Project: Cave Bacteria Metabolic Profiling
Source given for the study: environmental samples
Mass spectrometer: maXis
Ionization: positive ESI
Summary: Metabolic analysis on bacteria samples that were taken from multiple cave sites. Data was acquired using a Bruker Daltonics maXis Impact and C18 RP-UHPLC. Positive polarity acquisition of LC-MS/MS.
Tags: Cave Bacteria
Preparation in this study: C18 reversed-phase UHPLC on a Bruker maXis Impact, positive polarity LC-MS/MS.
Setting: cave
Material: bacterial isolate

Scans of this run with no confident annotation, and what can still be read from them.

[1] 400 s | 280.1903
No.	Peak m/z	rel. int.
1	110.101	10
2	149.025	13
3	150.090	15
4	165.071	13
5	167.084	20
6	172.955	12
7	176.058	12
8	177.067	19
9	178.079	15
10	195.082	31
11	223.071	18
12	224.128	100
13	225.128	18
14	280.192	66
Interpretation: The ion is C16H26NO3+. A better scan would help confirm this.

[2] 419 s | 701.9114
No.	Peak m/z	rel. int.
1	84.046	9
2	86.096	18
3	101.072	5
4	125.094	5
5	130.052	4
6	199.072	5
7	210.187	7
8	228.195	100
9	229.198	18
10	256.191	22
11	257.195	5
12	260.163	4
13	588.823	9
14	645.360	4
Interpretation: Small ions: 101.072 C4H9N2O+, 86.096 C5H12N+, 84.046 C4H6NO+. No formula scored well. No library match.

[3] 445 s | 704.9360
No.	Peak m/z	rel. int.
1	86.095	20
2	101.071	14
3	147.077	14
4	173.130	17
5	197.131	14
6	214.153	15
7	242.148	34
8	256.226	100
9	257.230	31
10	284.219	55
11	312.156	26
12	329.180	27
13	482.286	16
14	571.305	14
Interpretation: Small ions: 101.071 C4H9N2O+, 86.095 C5H12N+. No formula scored well. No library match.

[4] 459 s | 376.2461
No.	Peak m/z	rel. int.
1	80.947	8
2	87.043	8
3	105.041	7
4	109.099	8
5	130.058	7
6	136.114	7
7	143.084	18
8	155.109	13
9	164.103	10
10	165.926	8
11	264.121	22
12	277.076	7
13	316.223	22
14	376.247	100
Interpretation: Tentative composition C22H34NO4+. A better scan would help confirm this.

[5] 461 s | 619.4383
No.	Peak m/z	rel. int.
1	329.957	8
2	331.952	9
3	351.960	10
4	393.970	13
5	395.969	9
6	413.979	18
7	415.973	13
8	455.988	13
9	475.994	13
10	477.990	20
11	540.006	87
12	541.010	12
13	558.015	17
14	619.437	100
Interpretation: Tentative composition C31H64NaO10+. This ion alone may not settle the call. Much of the strong signal is not assigned to this ion.

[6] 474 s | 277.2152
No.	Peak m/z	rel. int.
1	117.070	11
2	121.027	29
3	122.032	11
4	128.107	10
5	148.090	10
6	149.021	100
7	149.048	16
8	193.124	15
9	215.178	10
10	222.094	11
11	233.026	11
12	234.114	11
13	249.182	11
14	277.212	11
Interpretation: Tentative composition C18H29O2+. A better scan would help confirm this. Much of the strong signal is not assigned to this ion.

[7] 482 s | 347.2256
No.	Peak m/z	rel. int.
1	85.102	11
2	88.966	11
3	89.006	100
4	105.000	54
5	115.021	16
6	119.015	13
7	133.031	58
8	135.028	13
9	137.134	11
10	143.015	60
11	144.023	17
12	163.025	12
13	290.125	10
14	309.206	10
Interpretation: Tentative composition C18H35O4S+. Confidence 0.58.
Possible structures for C18H34O4S [M+H]+ (probability): 3-(3-dodecoxy-3-oxopropyl)sulfanylpropanoic acid, CCCCCCCCCCCCOC(=O)CCSCCC(=O)O, p=14%; 3-[3-(10-methylundecoxy)-3-oxopropyl]sulfanylpropanoic acid, CC(C)CCCCCCCCCOC(=O)CCSCCC(=O)O, p=8%; CCC(CC)COC(=O)CCSCCC(=O)OCC(CC)CC, p=7%; hexyl 3-(3-hexoxy-3-oxopropyl)sulfanylpropanoate, CCCCCCOC(=O)CCSCCC(=O)OCCCCCC, p=4%; something else, p=67%
Peaks: m/z 85.102 C6H13+; m/z 89.006 C3H5OS+; m/z 105.000 C3H5O2S+; m/z 115.021 C5H7OS+; m/z 133.031 C5H9O2S+; m/z 137.134 C10H17+; m/z 143.015 C6H7O2S+; m/z 309.206 C15H33O4S+ loss of C3H2

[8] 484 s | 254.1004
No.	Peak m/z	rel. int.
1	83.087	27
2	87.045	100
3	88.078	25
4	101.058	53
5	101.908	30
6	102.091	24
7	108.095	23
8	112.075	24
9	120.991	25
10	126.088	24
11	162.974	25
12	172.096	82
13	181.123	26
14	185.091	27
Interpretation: Small ions: 87.045 C4H7O2+, 83.087 C6H11+. Tentative formulas, best first: C12H16NO5+, score 0.20. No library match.

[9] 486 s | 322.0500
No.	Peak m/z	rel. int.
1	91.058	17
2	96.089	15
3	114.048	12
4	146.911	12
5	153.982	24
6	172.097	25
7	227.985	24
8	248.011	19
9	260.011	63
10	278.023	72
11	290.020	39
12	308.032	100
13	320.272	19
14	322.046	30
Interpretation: Tentative formulas, best first: C13H12N3O5S+, score 0.26. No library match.

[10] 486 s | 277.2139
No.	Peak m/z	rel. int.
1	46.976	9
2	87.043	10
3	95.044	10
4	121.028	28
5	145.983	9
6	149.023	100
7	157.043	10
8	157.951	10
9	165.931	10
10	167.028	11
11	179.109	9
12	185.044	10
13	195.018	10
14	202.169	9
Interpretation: The ion is C16H30NaO2+. This ion alone may not settle the call. Much of the strong signal is not assigned to this ion.

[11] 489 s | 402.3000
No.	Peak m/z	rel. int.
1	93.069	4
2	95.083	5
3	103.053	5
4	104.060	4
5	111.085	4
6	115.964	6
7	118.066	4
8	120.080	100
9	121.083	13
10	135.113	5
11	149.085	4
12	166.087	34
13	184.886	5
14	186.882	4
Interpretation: A weak lead: FA 16:1 amide of phenylalanine, C25H39NO3, [M+H]+. Confidence 0.58.
Peaks: m/z 103.053 C8H7+; m/z 120.080 C8H10N+; m/z 166.087 C9H12NO2+

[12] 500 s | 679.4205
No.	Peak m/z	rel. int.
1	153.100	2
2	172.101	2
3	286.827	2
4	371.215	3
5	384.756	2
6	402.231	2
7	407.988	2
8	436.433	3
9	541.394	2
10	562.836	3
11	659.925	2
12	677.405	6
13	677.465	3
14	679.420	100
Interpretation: The ion is C39H60NaO8+. This ion alone may not settle the call.

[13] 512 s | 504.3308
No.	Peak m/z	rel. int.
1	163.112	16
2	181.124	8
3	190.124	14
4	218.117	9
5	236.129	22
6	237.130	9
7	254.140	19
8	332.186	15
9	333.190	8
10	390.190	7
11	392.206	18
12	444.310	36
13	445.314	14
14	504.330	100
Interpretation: Tentative composition C27H47NNaO6+. Confidence 0.61.
Peaks: m/z 163.112 C11H15O+; m/z 181.124 C11H17O2+; m/z 190.124 C12H16NO+; m/z 236.129 C13H18NO3+; m/z 254.140 C13H20NO4+; m/z 332.186 C17H27NNaO4+ loss of C10H20O2; m/z 390.190 C19H29NNaO6+ loss of C8H18; m/z 392.206 C19H31NNaO6+ loss of C8H16; m/z 444.310 C25H43NNaO4+ loss of C2H4O2; m/z 504.330 C27H47NNaO6+ precursor

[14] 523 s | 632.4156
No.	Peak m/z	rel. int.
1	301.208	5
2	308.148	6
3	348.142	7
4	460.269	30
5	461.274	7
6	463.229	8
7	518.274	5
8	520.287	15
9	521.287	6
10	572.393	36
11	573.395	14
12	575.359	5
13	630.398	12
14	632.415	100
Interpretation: Tentative composition C34H59NNaO8+. A better scan would help confirm this. Confidence 0.73.
Peaks: m/z 348.142 C16H23NNaO6+; m/z 460.269 C24H39NNaO6+ loss of C10H20O2; m/z 463.229 C23H36NaO8+ loss of C11H23N; m/z 518.274 C26H41NNaO8+ loss of C8H18; m/z 520.287 C26H43NNaO8+ loss of C8H16; m/z 572.393 C32H55NNaO6+ loss of C2H4O2; m/z 575.359 C31H52NaO8+ loss of C3H7N; m/z 632.415 C34H59NNaO8+ precursor

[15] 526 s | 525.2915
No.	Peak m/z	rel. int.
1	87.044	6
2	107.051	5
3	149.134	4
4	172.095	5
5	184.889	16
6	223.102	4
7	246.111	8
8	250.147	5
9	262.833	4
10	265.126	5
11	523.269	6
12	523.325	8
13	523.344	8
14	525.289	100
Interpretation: Small ions: 149.134 C11H17+, 87.044 C4H7O2+. No formula scored well. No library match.
